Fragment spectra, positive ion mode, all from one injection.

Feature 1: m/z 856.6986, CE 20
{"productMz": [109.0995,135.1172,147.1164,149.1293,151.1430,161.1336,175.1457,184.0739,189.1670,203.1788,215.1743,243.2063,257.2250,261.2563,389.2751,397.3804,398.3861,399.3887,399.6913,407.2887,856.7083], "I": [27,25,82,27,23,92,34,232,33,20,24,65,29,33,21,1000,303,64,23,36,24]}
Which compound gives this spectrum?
Ion formula C53H94NO7+; adduct and structure open. A better scan would help confirm this. Retention 6.0 min.

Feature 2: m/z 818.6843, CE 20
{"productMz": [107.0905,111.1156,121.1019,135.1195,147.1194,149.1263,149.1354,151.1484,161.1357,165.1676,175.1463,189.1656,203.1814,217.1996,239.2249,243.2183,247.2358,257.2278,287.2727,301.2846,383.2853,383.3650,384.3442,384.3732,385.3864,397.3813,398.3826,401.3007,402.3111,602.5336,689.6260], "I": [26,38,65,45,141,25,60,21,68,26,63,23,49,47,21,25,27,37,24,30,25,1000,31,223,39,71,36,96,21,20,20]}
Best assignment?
Ion formula C50H92NO7+; adduct and structure open. A better scan would help confirm this. Retention 6.0 min.

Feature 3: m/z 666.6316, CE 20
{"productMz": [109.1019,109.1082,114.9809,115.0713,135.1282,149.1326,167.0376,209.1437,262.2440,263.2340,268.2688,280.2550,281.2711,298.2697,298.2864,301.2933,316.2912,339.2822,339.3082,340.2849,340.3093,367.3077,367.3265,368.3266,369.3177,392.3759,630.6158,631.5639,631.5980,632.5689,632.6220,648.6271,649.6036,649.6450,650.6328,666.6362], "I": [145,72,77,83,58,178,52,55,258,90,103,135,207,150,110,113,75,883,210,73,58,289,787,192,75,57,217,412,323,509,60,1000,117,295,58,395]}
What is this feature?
Ion formula C42H84NO4+; adduct and structure open. A better scan would help confirm this. Retention 6.0 min.

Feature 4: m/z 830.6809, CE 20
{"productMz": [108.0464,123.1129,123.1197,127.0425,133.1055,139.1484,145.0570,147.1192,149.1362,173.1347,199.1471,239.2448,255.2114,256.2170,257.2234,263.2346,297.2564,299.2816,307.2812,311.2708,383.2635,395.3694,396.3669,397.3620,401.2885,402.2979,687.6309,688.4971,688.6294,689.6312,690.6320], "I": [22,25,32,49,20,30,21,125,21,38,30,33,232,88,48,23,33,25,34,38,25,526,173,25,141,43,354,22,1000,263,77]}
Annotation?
Ion formula probably C51H92NO7+. Likely class: Steroids and steroid derivatives. A better scan would help confirm this. Estimated probability 0.83. Retention 6.1 min.
Peak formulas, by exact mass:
- m/z 255.2114 C19H27+
- m/z 395.3694 C29H47+
- m/z 396.3669 C28H46N+
- m/z 687.6309 C45H83O4+
- m/z 688.6294 C44H82NO4+

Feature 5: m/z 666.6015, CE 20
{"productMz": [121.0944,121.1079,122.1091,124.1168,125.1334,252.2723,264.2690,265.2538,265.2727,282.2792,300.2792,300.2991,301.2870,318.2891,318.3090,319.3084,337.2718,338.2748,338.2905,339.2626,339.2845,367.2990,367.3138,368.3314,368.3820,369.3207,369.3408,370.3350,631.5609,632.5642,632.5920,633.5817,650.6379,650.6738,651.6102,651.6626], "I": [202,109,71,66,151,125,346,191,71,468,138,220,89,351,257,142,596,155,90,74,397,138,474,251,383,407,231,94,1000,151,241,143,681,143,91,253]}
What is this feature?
Ion formula probably C41H80NO5+. Retention 6.1 min.

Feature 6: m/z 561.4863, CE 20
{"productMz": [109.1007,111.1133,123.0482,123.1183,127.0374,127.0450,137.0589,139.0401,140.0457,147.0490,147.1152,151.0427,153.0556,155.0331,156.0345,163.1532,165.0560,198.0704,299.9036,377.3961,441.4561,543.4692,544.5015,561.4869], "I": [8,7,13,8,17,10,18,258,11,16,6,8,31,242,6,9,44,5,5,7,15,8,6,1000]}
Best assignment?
Ion formula probably C36H65O4+. Likely class: Organooxygen compounds. A better scan would help confirm this. Estimated probability 0.84. Retention 6.1 min.
Peak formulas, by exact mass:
- m/z 139.0401 C7H7O3+
- m/z 153.0556 C8H9O3+
- m/z 165.0560 C9H9O3+
- m/z 561.4869 C36H65O4+ precursor

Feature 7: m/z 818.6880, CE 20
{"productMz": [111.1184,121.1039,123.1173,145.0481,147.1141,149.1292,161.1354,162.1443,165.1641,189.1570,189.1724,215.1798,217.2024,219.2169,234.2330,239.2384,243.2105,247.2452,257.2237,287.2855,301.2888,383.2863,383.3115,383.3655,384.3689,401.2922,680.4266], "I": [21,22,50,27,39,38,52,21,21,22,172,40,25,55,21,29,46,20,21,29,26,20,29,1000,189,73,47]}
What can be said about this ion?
Likely formula C50H88O7 ([M+NH4]+, ion C50H92NO7+). Retention 6.0 min.

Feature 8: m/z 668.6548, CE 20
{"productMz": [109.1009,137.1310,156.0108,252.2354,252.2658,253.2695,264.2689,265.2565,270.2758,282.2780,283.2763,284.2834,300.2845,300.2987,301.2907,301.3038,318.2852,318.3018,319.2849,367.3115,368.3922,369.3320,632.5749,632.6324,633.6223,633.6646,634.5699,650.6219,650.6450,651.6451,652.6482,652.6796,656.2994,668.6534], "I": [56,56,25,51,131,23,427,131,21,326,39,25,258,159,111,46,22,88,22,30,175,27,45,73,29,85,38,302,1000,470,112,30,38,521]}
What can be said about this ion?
Likely formula C42H85NO4 ([M+H]+, ion C42H86NO4+). Likely class: Sphingolipids. A better scan would help confirm this. Estimated probability 0.75. Retention 6.1 min.
Peak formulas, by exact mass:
- m/z 109.1009 C8H13+
- m/z 252.2354 C16H30NO+
- m/z 264.2689 C18H34N+
- m/z 282.2780 C18H36NO+
- m/z 318.3018 C18H40NO3+
- m/z 368.3922 C24H50NO+
- m/z 632.6324 C42H82NO2+ loss of 2 H2O
- m/z 650.6450 C42H84NO3+ loss of H2O
- m/z 668.6534 C42H86NO4+ precursor

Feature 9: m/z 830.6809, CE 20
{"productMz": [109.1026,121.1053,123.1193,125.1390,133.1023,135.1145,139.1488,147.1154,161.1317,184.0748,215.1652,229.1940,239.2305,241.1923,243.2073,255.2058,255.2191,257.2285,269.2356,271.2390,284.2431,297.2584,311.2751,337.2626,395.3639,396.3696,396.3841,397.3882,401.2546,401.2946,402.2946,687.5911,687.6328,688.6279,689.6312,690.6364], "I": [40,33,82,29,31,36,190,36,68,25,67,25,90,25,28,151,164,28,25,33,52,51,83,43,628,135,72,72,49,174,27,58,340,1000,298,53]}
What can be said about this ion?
Ion formula probably C51H92NO7+. A better scan would help confirm this. Estimated probability 0.81. Retention 6.1 min.
Peak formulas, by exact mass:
- m/z 139.1488 C10H19+
- m/z 215.1652 C12H23O3+
- m/z 297.2584 C22H33+
- m/z 311.2751 C23H35+
- m/z 396.3841 C25H50NO2+
- m/z 397.3882 C29H49+
- m/z 401.2546 C21H37O7+
- m/z 687.5911 C44H79O5+
- m/z 687.6328 C45H83O4+
- m/z 688.6279 C44H82NO4+

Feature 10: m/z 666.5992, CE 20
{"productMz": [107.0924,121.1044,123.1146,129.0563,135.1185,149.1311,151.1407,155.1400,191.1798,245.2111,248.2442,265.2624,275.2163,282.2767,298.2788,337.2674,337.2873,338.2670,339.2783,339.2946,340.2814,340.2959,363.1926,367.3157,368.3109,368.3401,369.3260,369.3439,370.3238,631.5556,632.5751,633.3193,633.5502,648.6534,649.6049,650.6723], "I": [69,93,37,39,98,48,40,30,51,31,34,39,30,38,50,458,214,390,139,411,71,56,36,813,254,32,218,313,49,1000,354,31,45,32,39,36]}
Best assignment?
Ion formula probably C41H80NO5+. Retention 6.0 min.

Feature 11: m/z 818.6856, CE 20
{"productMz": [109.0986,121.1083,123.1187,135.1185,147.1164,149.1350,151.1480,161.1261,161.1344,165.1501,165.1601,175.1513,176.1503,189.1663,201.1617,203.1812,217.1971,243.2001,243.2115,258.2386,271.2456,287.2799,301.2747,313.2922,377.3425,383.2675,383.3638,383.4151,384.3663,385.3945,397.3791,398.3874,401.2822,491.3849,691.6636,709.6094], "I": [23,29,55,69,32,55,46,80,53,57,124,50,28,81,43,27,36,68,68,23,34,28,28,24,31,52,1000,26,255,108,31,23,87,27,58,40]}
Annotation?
Ion formula C50H92NO7+; adduct and structure open. Retention 6.0 min.

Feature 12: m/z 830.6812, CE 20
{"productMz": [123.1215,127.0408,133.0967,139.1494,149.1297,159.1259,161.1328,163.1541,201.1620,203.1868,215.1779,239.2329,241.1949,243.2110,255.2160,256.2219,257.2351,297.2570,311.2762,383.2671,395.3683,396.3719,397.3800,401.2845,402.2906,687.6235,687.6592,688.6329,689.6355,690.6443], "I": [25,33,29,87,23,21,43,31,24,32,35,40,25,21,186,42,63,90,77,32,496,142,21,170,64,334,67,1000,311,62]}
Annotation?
Ion formula probably C51H92NO7+. Likely class: Steroids and steroid derivatives. A better scan would help confirm this. Estimated probability 0.83. Retention 6.0 min.
Peak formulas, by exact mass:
- m/z 139.1494 C10H19+
- m/z 161.1328 C12H17+
- m/z 297.2570 C22H33+
- m/z 311.2762 C23H35+
- m/z 395.3683 C29H47+
- m/z 401.2845 C29H37O+
- m/z 687.6235 C41H83O7+
- m/z 687.6592 C42H87O6+
- m/z 688.6329 C44H82NO4+
- m/z 690.6443 C44H84NO4+

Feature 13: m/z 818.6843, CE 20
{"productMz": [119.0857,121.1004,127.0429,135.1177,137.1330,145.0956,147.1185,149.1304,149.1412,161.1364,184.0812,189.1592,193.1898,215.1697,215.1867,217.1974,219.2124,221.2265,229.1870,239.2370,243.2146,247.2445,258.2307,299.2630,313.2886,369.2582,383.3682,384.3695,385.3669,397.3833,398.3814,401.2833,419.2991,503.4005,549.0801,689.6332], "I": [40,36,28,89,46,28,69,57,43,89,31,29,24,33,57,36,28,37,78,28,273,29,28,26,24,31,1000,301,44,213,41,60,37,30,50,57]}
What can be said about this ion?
[M+NH4]+ of C50H88O7; probably CCCCCCCCCCCCCCCC(=O)OCC1OC(OC2CCC3(C)C(=CCC4C3CCC3(C)C(C(C)CCC(C)C(C)C)CCC43)C2)C(O)C(O)C1O or a near isomer. Likely class: Steroids and steroid derivatives. Estimated probability 0.74. Retention 6.0 min.
Peak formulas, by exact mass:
- m/z 135.1177 C10H15+
- m/z 137.1330 C10H17+
- m/z 147.1185 C11H15+
- m/z 383.3682 C28H47+
- m/z 385.3669 C24H49O3+
- m/z 397.3833 C29H49+
- m/z 398.3814 C28H48N+
- m/z 401.2833 C29H37O+
Ranked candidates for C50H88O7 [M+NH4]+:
- CCCCCCCCCCCCCCCC(=O)OCC1OC(OC2CCC3(C)C(=CCC4C3CCC3(C)C(C(C)CCC(C)C(C)C)CCC43)C2)C(O)C(O)C1O 45%
- CCCCCCCCCCCCCCCCC(=O)OCC1OC(OC2CCC3(C)C(=CCC4C3CCC3(C)C(C(C)CCCC(C)C)CCC43)C2)C(O)C(O)C1O 5%
- something else 50%

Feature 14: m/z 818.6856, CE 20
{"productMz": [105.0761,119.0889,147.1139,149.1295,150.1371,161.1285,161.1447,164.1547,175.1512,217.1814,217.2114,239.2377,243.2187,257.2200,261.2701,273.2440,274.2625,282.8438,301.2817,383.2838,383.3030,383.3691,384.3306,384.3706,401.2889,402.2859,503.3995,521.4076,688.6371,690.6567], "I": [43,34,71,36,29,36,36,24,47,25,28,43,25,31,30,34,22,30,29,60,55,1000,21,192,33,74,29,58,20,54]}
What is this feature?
[M+NH4]+ of C50H88O7; probably CCCCCCCCCCCCCCCC(=O)OCC1OC(OC2CCC3(C)C(=CCC4C3CCC3(C)C(C(C)CCC(C)C(C)C)CCC43)C2)C(O)C(O)C1O or a near isomer. Likely class: Steroids and steroid derivatives. Estimated probability 0.74. Retention 6.1 min.
Peak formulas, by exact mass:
- m/z 239.2377 C16H31O+
- m/z 383.3691 C28H47+
- m/z 402.2859 C21H40NO6+
- m/z 690.6567 C48H84NO+
Ranked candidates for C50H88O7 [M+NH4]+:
- CCCCCCCCCCCCCCCC(=O)OCC1OC(OC2CCC3(C)C(=CCC4C3CCC3(C)C(C(C)CCC(C)C(C)C)CCC43)C2)C(O)C(O)C1O 36%
- something else 64%

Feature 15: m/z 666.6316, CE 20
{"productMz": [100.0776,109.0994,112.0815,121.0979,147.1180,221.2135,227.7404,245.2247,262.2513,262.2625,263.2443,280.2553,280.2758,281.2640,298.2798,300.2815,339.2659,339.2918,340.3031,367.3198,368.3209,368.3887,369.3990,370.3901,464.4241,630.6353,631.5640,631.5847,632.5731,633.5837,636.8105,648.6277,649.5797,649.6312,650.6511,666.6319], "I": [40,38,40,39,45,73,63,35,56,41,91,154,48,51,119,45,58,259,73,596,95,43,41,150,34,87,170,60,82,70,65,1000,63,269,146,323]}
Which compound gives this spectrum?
Likely formula C42H83NO4 ([M+H]+, ion C42H84NO4+). A better scan would help confirm this. Estimated probability 0.85. Retention 6.0 min.
Peak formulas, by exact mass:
- m/z 100.0776 C5H10NO+
- m/z 147.1180 C11H15+
- m/z 339.2918 C21H39O3+
- m/z 340.3031 C24H38N+
- m/z 367.3198 C23H43O3+
- m/z 368.3887 C24H50NO+
- m/z 648.6277 C42H82NO3+ loss of H2O

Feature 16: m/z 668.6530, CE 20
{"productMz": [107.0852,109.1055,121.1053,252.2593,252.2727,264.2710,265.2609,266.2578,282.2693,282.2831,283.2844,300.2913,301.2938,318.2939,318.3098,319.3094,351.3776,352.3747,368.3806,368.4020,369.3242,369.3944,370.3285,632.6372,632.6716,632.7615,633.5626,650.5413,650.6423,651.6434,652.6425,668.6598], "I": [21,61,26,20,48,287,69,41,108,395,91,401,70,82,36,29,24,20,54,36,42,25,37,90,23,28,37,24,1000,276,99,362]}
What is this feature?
A weak lead: Cer 42:0;O3, C42H85NO4, [M+H]+. Estimated probability 0.59. Retention 6.1 min.
Peak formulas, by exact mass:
- m/z 264.2710 C18H34N+
- m/z 282.2831 C18H36NO+
- m/z 300.2913 C18H38NO2+
- m/z 632.6372 C42H82NO2+ loss of 2 H2O
- m/z 650.6423 C42H84NO3+ loss of H2O
- m/z 668.6598 C42H86NO4+ precursor

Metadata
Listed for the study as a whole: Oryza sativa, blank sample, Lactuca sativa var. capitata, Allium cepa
MS platform: Waters Xevo G2 Q-Tof
Sample metadata: tissue: flower bud, flower; organism: Glehnia littoralis
Title: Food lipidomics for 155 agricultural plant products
